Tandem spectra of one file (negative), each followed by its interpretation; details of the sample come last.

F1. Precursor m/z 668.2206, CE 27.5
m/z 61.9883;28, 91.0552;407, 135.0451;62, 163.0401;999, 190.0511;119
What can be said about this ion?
By mass alone: 91.0552 C7H7-. Formula: undetermined. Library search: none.

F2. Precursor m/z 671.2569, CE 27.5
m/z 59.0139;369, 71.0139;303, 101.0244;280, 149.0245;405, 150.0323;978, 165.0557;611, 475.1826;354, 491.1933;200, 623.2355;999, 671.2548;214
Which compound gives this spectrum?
Precursor loses C6H12O6 to 491.1933. Ranked ion formulas (unconfirmed): C31H43O16-, score 0.81. If right, neutral C31H44O16, [M-H]-. If C31H43O16-: assigned ions: 623.2355 C30H39O14-, 491.1933 C25H31O10-, 475.1826 C21H31O12-, 165.0557 C9H9O3-, 149.0245 C8H5O3-, 101.0244 C4H5O3-, 71.0139 C3H3O2-, 59.0139 C2H3O2-. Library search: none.

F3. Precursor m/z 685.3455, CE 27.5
m/z 59.0139;218 [C2H3O2-], 71.0138;376 [C3H3O2-], 73.0295;115 [C3H5O2-], 85.0294;202 [C4H5O2-], 89.0244;104 [C3H5O3-], 101.0244;381 [C4H5O3-], 113.0244;157 [C5H5O3-], 161.0459;145 [C6H9O5-], 463.2698;91 [C26H39O7-], 625.3237;999 [C32H49O12-]
Best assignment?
Tentative composition C34H53O14-.

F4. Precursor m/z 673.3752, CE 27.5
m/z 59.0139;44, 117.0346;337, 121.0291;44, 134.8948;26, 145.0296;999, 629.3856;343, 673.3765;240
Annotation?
Precursor loses CO2 to 629.3856. Ranked ion formulas (unconfirmed): C41H53O8-, score 0.47. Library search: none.

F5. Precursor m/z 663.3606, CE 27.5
m/z 59.0138;333 [C2H3O2-], 71.0138;380 [C3H3O2-], 87.0087;387 [C3H3O3-], 89.0244;332 [C3H5O3-], 101.0243;213 [C4H5O3-], 113.0244;299 [C5H5O3-], 279.2330;999 [C18H31O2-], 293.2487;233 [C19H33O2-], 323.0989;241 [C12H19O10-], 341.1089;449 [C12H21O11-]
What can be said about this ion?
[M+CH3COO]- of C30H52O12; a weak lead is CCCCCC=CCC=CCCCCCCCC(=O)OCC1OC(OC2OC(CO)C(O)C(O)C2O)C(O)C(O)C1O or something close to it.
Possible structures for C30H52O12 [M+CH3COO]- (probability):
CCCCCC=CCC=CCCCCCCCC(=O)OCC1OC(OC2(CO)OC(CO)C(O)C2O)C(O)C(O)C1O (20%)
CCCCCC=CCC=CCCCCCCCC(=O)OCC1OC(OC2OC(CO)C(O)C(O)C2O)C(O)C(O)C1O (8%)
CCCCCC=CCC=CCCCCCCCC(=O)OCC1OC(CO)(OC2OC(CO)C(O)C(O)C2O)C(O)C1O (5%)
CCCCCC=CCC=CCCCCCCCC(=O)OCC1(OC2OC(CO)C(O)C(O)C2O)OC(CO)C(O)C1O (4%)
none of these (63%)

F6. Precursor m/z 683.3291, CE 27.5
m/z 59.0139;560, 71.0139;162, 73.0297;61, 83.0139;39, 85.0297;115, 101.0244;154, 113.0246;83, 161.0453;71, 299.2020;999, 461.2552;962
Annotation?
Ranked ion formulas (unconfirmed): C34H51O14-, score 0.63. If C34H51O14-: fragment formulas: 461.2552 C26H37O7-, 299.2020 C20H27O2-, 161.0453 C6H9O5-, 113.0246 C5H5O3-, 101.0244 C4H5O3-, 85.0297 C4H5O2-, 73.0297 C3H5O2-, 71.0139 C3H3O2-, 59.0139 C2H3O2-. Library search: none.

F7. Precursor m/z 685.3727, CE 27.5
m/z 59.0138;53 [C2H3O2-], 71.0135;37, 83.1015;27, 92.1178;40, 121.0293;178 [C7H5O2-], 309.3008;29, 401.0896;41, 408.9080;34, 649.3956;999 [C36H57O10-], 685.3701;171 [precursor]
Annotation?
[M+Cl]- of C36H58O10; a weak lead is CC1(C)CCC2(C(=O)O)CCC3(C)C(=CCC4C5(C)CC(O)C(OC6OC(CO)C(O)C(O)C6O)C(C)(CO)C5CCC43C)C2C1 or something close to it.

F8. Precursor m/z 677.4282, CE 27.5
m/z 59.0140;154 [C2H3O2-], 71.0139;90 [C3H3O2-], 89.0245;116 [C3H5O3-], 101.0242;53 [C4H5O3-], 119.0353;21, 179.0561;28, 437.3425;25, 497.3643;999 [C32H49O4-], 498.3668;61
What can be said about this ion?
Tentative composition C38H61O10-.

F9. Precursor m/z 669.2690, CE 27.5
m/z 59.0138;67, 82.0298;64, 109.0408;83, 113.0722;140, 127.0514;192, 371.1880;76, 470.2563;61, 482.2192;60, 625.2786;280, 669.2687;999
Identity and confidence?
Precursor loses CO2 to 625.2786. By mass alone: 127.0514 C5H7N2O2-, 113.0722 C5H9N2O-, 109.0408 C5H5N2O-, 82.0298 C4H4NO-, 59.0138 C2H3O2-. Ranked ion formulas (unconfirmed): C23H41N8O15-, score 0.22. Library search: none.

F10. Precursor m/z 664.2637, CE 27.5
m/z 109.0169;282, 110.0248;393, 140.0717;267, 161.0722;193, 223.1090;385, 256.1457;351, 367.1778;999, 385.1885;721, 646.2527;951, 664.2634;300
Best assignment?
Precursor loses H2O to 646.2527. By mass alone: 140.0717 C7H10NO2-, 110.0248 C5H4NO2-. Ranked ion formulas (unconfirmed): C38H38N3O8-, score 0.08. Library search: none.

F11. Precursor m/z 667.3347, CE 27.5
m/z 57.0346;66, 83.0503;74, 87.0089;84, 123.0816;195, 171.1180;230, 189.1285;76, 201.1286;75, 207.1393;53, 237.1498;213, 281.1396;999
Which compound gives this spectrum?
By mass alone: 171.1180 C13H15-, 123.0816 C8H11O-, 87.0089 C3H3O3-, 83.0503 C5H7O-, 57.0346 C3H5O-. Ranked ion formulas (unconfirmed): C34H51O13-, score 0.31. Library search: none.

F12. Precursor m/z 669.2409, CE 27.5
m/z 59.0138;616 [C2H3O2-], 71.0138;491 [C3H3O2-], 89.0244;810 [C3H5O3-], 99.0087;241 [C4H3O3-], 149.0245;268 [C8H5O3-], 149.0453;296 [C5H9O5-], 150.0322;999 [C8H6O3-•], 165.0556;698 [C9H9O3-], 293.0879;228 [C11H17O9-], 621.2198;293 [C30H37O14-]
Annotation?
Tentative composition C31H41O16-.
Possible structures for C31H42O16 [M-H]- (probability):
COc1cc(C(O)C(CO)Oc2ccc(C=CCOC3OC(COC4OCC(O)(CO)C4O)C(O)C(O)C3O)cc2OC)ccc1O (7%)
COc1cc(CC2(O)COC(c3ccc(O)c(OC)c3)C2COC2OC(COC3OCC(O)(CO)C3O)C(O)C(O)C2O)ccc1O (4%)
none of these (89%)

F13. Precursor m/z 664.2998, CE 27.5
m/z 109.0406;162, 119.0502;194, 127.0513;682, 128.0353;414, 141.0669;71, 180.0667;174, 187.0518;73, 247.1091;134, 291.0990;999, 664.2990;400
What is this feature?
By mass alone: 141.0669 C6H9N2O2-, 128.0353 C5H6NO3-, 127.0513 C5H7N2O2-, 109.0406 C5H5N2O-. Formula: undetermined. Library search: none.

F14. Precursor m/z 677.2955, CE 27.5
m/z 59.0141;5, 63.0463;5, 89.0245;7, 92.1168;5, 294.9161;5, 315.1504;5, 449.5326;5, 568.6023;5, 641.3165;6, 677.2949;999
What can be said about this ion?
[M+Cl]- of C32H50O13; a weak lead is Steviolbioside, C=C1CC23CCC4C(C)(C(=O)O)CCCC4(C)C2CCC1(OC1OC(CO)C(O)C(O)C1OC1OC(CO)C(O)C(O)C1O)C3 or something close to it.

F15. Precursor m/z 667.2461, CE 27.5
m/z 59.0139;281 [C2H3O2-], 71.0138;168 [C3H3O2-], 73.0295;60 [C3H5O2-], 89.0243;122 [C3H5O3-], 101.0243;97 [C4H5O3-], 179.0349;88 [C9H7O4-], 194.0586;170 [C10H10O4-•], 209.0821;999 [C11H13O4-], 445.1720;558 [C20H29O11-], 607.2234;150 [C26H39O16-]
Which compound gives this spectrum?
Tentative composition C28H43O18-.

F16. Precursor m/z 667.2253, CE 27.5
m/z 59.0140;196 [C2H3O2-], 71.0139;163 [C3H3O2-], 89.0244;141 [C3H5O3-], 96.9600;305, 160.0530;295 [C10H8O2-•], 161.0609;181 [C10H9O2-], 175.0768;285 [C11H11O2-], 177.0559;120 [C10H9O3-], 329.1400;271 [C19H21O5-], 667.2251;999 [precursor]
What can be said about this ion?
Tentative composition C31H39O16-.

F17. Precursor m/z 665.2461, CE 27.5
m/z 71.0138;132 [C3H3O2-], 72.9931;22, 115.0037;362 [C4H3O4-], 119.0502;336 [C8H7O-], 133.0143;999 [C4H5O5-], 163.0402;346 [C9H7O3-], 279.0512;47 [C13H11O7-]
Which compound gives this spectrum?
C32H41O15-; most likely C32H42O15 as [M-H]-. No structure assigned.

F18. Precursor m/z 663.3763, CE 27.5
m/z 59.0139;19 [C2H3O2-], 71.0138;12 [C3H3O2-], 85.0294;8 [C4H5O2-], 101.0243;10 [C4H5O3-], 457.3323;18 [C29H45O4-], 501.3227;10 [C30H45O6-], 619.3860;75 [C35H55O9-], 663.3762;999 [precursor]
What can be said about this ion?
C36H55O11-; most likely C36H56O11 as [M-H]-. No structure assigned. Likely class: Prenol lipids.
Possible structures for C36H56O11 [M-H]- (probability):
Phytolaccoside B, COC(=O)C1(C)CCC2(C(=O)O)CCC3(C)C(=CCC4C5(C)CC(O)C(OC6OCC(O)C(O)C6O)C(C)(CO)C5CCC43C)C2C1 (20%)
none of these (80%)

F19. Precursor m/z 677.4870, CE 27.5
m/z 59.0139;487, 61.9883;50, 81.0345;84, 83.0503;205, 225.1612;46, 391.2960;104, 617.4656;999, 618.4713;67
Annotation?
Precursor loses C2H4O2 to 617.4656. Ranked ion formulas (unconfirmed): C35H70N2O8P-, score 0.81. If C35H70N2O8P-: fragments: 617.4656 C33H66N2O6P-, 391.2960 C21H44O4P-, 83.0503 C5H7O-, 81.0345 C5H5O-, 59.0139 C2H3O2-. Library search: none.

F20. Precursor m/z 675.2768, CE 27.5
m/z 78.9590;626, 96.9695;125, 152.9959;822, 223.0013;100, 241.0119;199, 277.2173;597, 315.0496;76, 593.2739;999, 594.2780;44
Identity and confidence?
Ranked ion formulas (unconfirmed): C31H48O14P-, score 0.46. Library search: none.

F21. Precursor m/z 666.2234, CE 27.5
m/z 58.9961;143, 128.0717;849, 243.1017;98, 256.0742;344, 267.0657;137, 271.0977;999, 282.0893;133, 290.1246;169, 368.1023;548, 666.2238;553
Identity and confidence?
By mass alone: 128.0717 C6H10NO2-. Formula: undetermined. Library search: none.

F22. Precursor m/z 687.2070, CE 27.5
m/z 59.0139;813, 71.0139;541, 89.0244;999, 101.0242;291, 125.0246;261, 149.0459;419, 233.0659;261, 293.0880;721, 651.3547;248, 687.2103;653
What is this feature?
By mass alone: 125.0246 C6H5O3-, 101.0242 C4H5O3-, 89.0244 C3H5O3-, 71.0139 C3H3O2-, 59.0139 C2H3O2-. Commonly read as 89.0244 (lactate), though other structures fit. Formula: undetermined. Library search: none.

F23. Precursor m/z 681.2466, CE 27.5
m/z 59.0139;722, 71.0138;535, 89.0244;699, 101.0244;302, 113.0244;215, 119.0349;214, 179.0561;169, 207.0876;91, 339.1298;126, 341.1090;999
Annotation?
By mass alone: 119.0349 C4H7O4-, 113.0244 C5H5O3-, 101.0244 C4H5O3-, 89.0244 C3H5O3-, 71.0138 C3H3O2-, 59.0139 C2H3O2-. Commonly read as 113.0244 (hexuronic acid or hexose fragment), 89.0244 (lactate), though other structures fit. Ranked ion formulas (unconfirmed): C26H41N4O17-, score 0.15. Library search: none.

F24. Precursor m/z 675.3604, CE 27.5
m/z 59.0139;529 [C2H3O2-], 71.0138;389 [C3H3O2-], 73.0294;150 [C3H5O2-], 89.0244;765 [C3H5O3-], 99.0087;251 [C4H3O3-], 101.0243;247 [C4H5O3-], 113.0243;96 [C5H5O3-], 149.0454;157 [C5H9O5-], 191.0560;102 [C7H11O6-], 615.3393;999 [C31H51O12-]
Identity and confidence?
Tentative composition C33H55O14-.

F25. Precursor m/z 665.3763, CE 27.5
m/z 59.0139;549 [C2H3O2-], 71.0138;376 [C3H3O2-], 89.0244;430 [C3H5O3-], 101.0244;210 [C4H5O3-], 113.0244;194 [C5H5O3-], 119.0349;161 [C4H7O4-], 281.2487;999 [C18H33O2-], 323.0980;213 [C12H19O10-], 341.1089;365 [C12H21O11-], 605.3560;242
Best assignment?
Tentative composition C32H57O14-.
Possible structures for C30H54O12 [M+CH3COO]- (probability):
CCCCCCCCC=CCCCCCCCC(=O)OCC1OC(OC2(CO)OC(CO)C(O)C2O)C(O)C(O)C1O (7%)
CCCCCCCCC=CCCCCCCCC(=O)OCC1OC(OC2OC(CO)C(O)C(O)C2O)C(O)C(O)C1O (5%)
CCCCCCCCC=CCCCCCCCC(=O)OCC1OC(CO)(OC2OC(CO)C(O)C(O)C2O)C(O)C1O (3%)
CCCCCCCCC=CCCCCCCCC(=O)OCC1(OC2OC(CO)C(O)C(O)C2O)OC(CO)C(O)C1O (3%)
none of these (82%)

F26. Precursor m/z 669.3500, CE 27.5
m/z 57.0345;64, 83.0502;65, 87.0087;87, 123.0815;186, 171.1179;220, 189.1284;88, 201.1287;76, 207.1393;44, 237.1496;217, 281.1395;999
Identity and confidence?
Ranked ion formulas (unconfirmed): C34H53O13-, score 0.57. If C34H53O13-: peaks explained: 281.1395 C15H21O5-, 237.1496 C14H21O3-, 207.1393 C13H19O2-, 201.1287 C14H17O-, 189.1284 C13H17O-, 171.1179 C13H15-, 123.0815 C8H11O-, 87.0087 C3H3O3-, 83.0502 C5H7O-, 57.0345 C3H5O-. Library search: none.

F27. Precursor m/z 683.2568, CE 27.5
m/z 59.0139;916 [C2H3O2-], 71.0138;779 [C3H3O2-], 73.0296;190 [C3H5O2-], 89.0245;999 [C3H5O3-], 99.0089;278 [C4H3O3-], 101.0245;305 [C4H5O3-], 125.0245;225 [C6H5O3-], 179.0716;294 [C10H11O3-], 293.0886;177, 683.2581;459 [precursor]
Identity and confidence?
Tentative composition C32H43O16-.

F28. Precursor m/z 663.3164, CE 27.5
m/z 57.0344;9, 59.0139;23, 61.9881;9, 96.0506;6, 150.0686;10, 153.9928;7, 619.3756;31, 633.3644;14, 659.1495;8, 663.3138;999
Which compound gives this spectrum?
By mass alone: 59.0139 C2H3O2-, 57.0344 C3H5O-. Formula: undetermined. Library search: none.

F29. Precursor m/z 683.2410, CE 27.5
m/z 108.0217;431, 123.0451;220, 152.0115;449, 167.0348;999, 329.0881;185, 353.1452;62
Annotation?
Ranked ion formulas (unconfirmed): C28H43O19-, score 0.81. If C28H43O19-: fragments: 353.1452 C14H25O10-, 329.0881 C14H17O9-, 167.0348 C8H7O4-, 123.0451 C7H7O2-. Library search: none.

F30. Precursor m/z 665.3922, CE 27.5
m/z 59.0139;76 [C2H3O2-], 71.0139;51 [C3H3O2-], 73.0294;20 [C3H5O2-], 83.0138;15 [C4H3O2-], 85.0295;30 [C4H5O2-], 101.0244;40 [C4H5O3-], 113.0246;16 [C5H5O3-], 150.0680;11 [C9H10O2-•], 503.3389;79, 665.3919;999 [precursor]
Which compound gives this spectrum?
C36H57O11-; most likely C36H58O11 as [M-H]-. No structure assigned.

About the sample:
Organism listed for the study: Manihot esculenta
Instrument: Q Exactive
Study: Reference metabolome of Manihot esculenta, several tissues, redundant spectra removed
